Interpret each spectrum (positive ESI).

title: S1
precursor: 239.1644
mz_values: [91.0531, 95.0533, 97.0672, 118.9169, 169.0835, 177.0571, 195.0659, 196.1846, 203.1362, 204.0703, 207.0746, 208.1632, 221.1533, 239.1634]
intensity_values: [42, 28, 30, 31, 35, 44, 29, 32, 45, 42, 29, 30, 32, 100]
Tentative composition C14H23O3+. Much of the strong signal is not assigned to this ion. RT = 247 s

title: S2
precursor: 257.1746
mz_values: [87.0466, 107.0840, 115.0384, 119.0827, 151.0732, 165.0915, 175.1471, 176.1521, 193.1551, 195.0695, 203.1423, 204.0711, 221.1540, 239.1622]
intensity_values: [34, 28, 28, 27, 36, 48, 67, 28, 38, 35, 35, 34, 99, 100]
Tentative composition C14H25O4+. RT = 246 s

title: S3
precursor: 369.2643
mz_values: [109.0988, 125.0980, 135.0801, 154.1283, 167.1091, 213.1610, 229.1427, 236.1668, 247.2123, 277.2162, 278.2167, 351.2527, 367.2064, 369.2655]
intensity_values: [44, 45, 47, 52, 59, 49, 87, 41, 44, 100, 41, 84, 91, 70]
Tentative composition C21H37O5+. Much of the strong signal is not assigned to this ion. RT = 254 s

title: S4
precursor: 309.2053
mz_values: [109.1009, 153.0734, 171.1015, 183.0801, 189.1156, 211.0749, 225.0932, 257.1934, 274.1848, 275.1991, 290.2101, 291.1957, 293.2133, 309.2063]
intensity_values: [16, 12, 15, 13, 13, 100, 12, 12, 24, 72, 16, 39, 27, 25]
Tentative composition C18H29O4+. This scan alone may not settle the call. RT = 252 s

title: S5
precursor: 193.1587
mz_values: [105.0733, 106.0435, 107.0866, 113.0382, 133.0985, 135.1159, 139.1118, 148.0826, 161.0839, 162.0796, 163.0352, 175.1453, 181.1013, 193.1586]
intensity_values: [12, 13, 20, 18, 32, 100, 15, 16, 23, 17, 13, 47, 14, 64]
Composition C13H21O+; not identified further. RT = 250 s

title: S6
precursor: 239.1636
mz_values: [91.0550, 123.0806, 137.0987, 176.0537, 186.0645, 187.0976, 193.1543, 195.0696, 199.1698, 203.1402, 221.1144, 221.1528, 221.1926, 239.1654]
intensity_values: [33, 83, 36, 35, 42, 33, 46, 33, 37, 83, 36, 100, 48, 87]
Tentative composition C14H23O3+. RT = 251 s

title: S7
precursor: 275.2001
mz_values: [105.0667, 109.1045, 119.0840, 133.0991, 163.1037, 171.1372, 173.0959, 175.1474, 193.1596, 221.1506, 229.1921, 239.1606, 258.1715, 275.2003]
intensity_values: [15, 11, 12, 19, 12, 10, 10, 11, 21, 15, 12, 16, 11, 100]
Tentative composition C18H27O2+. RT = 254 s

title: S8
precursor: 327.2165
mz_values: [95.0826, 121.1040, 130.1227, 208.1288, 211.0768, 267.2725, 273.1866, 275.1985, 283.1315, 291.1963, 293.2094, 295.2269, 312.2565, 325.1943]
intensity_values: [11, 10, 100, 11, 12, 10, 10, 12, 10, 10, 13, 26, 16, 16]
Tentative composition C18H31O5+. This scan alone may not settle the call. Much of the strong signal is not assigned to this ion. RT = 251 s

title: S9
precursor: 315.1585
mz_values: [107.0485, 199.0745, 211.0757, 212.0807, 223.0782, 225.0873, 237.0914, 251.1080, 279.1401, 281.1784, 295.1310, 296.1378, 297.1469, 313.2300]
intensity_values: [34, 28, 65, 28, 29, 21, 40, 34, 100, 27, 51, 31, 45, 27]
C19H23O4+; most likely C19H22O4 as [M+H]+. No structure assigned. RT = 247 s

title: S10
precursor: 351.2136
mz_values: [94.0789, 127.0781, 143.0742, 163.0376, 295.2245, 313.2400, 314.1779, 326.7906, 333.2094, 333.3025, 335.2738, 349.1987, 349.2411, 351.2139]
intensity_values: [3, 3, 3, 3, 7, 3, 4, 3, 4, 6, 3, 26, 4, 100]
Tentative composition C18H32NaO5+. Another ion of the same compound would help confirm this. RT = 255 s

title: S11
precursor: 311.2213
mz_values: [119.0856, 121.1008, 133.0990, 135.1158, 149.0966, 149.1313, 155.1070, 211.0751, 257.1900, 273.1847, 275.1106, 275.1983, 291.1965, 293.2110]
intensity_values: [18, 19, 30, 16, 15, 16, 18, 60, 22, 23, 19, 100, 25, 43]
Composition C18H31O4+; not identified further. RT = 254 s

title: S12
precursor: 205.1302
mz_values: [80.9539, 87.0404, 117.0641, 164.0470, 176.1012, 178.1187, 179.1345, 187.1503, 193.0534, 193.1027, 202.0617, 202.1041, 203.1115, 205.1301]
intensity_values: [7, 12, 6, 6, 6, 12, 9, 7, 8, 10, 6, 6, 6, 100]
Tentative composition C10H18N2NaO+. Another ion of the same compound would help confirm this. RT = 251 s

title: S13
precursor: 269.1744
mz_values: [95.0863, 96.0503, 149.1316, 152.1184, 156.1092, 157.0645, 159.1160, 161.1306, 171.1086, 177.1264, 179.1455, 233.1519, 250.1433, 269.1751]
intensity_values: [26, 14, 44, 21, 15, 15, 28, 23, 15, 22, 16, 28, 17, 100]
Tentative composition C15H25O4+. Much of the strong signal is not assigned to this ion. RT = 254 s

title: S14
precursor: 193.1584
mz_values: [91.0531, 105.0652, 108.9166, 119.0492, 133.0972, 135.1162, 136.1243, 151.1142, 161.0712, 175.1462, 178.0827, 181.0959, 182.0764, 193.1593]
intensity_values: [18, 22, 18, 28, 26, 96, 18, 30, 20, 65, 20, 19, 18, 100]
Composition C13H21O+; not identified further. RT = 251 s

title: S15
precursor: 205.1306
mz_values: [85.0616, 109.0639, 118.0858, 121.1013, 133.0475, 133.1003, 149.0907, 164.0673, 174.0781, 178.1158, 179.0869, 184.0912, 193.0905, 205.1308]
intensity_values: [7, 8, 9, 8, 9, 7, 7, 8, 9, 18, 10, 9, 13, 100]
Tentative composition C10H18N2NaO+. Another ion of the same compound would help confirm this. RT = 248 s

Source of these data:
Listed for the study as a whole: Homo sapiens, environmental samples
Mass spectrometer: maXis
Study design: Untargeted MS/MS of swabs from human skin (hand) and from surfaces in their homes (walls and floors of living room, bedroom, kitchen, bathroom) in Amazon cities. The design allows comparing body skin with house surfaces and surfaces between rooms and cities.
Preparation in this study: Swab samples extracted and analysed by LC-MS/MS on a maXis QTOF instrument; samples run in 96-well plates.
Material: house floor surface
Data set: Amazon skin and environmental samples
